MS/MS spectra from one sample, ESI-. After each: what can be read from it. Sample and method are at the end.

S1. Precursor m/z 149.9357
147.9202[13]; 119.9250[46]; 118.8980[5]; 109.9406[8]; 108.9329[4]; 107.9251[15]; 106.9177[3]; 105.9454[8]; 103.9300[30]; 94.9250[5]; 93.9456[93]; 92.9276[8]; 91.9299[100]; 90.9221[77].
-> Reads as inorganic or metal-containing ion. Observed at 9.3 min. Energy setting: 21.5.

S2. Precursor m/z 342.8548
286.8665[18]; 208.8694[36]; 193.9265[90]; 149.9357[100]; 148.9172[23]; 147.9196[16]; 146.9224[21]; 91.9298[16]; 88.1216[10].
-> Reads as inorganic or metal-containing ion. Observed at 9.3 min. Energy setting: 21.5.

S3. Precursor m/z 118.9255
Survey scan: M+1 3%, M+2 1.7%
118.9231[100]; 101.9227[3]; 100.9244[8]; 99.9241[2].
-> Reads as inorganic or metal-containing ion. Observed at 9.3 min. Energy setting: 21.5.

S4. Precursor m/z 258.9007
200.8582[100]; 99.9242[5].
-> Reads as inorganic or metal-containing ion. A better scan would help confirm this. Observed at 9.3 min. Energy setting: 21.5.

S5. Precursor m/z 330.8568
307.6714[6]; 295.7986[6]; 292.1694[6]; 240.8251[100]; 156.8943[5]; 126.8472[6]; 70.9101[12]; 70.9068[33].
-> Reads as inorganic or metal-containing ion. Observed at 9.3 min. Energy setting: 21.5.

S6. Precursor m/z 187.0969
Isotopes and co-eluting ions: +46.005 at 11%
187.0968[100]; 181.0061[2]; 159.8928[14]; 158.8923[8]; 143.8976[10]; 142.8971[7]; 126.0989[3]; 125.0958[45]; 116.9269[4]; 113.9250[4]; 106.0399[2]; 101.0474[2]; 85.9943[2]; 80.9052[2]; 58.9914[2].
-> Reads as inorganic or metal-containing ion. A better scan would help confirm this. Observed at 9.3 min. Energy setting: 21.5.

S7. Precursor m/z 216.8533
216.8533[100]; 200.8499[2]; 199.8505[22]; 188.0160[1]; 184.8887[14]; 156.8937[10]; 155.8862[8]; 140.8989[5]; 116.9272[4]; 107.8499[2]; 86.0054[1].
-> Reads as inorganic or metal-containing ion. Observed at 9.3 min. Energy setting: 21.5.

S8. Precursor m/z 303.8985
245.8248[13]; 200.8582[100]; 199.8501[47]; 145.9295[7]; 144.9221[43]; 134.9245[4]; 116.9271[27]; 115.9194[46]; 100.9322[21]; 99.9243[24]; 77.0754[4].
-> Reads as inorganic or metal-containing ion. Observed at 9.3 min. Energy setting: 21.5.

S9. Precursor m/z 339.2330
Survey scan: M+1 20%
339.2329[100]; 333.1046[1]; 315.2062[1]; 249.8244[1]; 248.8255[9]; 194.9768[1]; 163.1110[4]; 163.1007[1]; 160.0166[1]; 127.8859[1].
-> Composition C23H31O2-; not identified further. Observed at 9.3 min. Energy setting: 21.5.

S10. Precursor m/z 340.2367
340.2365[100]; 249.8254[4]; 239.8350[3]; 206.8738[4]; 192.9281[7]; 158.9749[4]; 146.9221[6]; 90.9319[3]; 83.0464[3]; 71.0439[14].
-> Composition C23H31O2-; not identified further. The selected precursor is its M+1 isotope peak. Observed at 9.3 min. Energy setting: 21.5.

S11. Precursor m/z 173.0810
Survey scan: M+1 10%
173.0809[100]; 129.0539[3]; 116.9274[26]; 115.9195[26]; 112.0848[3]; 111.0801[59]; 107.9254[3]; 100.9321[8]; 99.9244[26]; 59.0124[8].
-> Reads as inorganic or metal-containing ion. A better scan would help confirm this. Observed at 9.3 min. Energy setting: 21.5.

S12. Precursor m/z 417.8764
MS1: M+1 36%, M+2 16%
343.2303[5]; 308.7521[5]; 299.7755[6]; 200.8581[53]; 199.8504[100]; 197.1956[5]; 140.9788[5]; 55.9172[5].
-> Reads as inorganic or metal-containing ion. Observed at 9.3 min. Energy setting: 21.5.

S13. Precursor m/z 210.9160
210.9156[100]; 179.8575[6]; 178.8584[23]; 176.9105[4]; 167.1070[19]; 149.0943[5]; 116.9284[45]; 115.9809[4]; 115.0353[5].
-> Reads as inorganic or metal-containing ion. Observed at 9.3 min. Energy setting: 21.5.

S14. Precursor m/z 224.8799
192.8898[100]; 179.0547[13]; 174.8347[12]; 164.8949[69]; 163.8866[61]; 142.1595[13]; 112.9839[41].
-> Reads as inorganic or metal-containing ion. Observed at 9.3 min. Energy setting: 21.5.

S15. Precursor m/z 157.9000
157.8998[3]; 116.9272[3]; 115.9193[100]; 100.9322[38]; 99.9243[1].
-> Reads as inorganic or metal-containing ion. Observed at 9.3 min. Energy setting: 21.5.

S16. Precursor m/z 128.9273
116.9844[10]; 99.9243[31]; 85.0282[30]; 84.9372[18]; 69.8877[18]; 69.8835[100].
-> Reads as inorganic or metal-containing ion. A better scan would help confirm this. The spectrum may be mixed. Observed at 9.3 min. Energy setting: 21.5.

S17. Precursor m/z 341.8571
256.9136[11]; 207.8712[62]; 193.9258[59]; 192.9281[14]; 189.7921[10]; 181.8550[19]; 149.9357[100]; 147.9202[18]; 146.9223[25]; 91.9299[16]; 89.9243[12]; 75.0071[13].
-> Reads as inorganic or metal-containing ion. Observed at 9.3 min. Energy setting: 21.5.

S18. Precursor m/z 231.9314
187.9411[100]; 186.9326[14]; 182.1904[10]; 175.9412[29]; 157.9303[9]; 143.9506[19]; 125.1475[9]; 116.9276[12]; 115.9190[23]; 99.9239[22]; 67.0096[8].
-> Reads as inorganic or metal-containing ion. Observed at 9.3 min. Energy setting: 21.5.

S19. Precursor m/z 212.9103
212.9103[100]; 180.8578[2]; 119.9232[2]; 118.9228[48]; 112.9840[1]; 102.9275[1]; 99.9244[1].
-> Reads as inorganic or metal-containing ion. Observed at 9.3 min. Energy setting: 21.5.

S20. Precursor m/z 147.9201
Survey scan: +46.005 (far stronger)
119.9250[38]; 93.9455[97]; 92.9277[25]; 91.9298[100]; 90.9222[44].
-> Reads as inorganic or metal-containing ion. Observed at 9.3 min. Energy setting: 21.5.

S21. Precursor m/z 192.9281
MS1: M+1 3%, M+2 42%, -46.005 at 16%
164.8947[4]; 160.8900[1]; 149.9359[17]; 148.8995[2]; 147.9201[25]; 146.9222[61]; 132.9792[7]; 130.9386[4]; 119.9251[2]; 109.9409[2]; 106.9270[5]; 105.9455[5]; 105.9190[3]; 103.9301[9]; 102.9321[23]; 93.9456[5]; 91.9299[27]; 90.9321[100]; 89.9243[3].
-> Reads as inorganic or metal-containing ion. Observed at 9.3 min. Energy setting: 21.5.

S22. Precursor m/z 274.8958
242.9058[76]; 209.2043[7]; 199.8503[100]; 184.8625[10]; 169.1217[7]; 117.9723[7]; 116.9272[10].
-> Reads as inorganic or metal-containing ion. Observed at 9.3 min. Energy setting: 21.5.

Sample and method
Sample origin: Solanum lycopersicum
Instrument: Thermo Q Exactive Plus Orbitrap
Strain: Moneymaker
Method: C30 reversed phase, negative mode
Extract: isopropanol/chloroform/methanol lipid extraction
Material: roots
Treatment: hypoxia (48 h waterlogging)
This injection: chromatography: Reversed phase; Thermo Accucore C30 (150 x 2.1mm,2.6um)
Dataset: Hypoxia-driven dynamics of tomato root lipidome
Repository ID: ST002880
